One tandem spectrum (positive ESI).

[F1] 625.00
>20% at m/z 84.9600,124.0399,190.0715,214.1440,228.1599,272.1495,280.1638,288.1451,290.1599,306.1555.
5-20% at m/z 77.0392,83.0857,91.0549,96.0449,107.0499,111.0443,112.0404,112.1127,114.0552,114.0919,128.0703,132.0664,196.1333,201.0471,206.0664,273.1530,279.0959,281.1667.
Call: Likely inorganic or metal-containing ion. A better scan would help confirm this. Estimated probability 0.78. Eluted at 2.5 min.

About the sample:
Source given for the study: cover crops
Method: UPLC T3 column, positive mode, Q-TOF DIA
Material: root exudate
Setting: hydroponic
Study: CoverCrop RootExudates LCMS/MS DIA
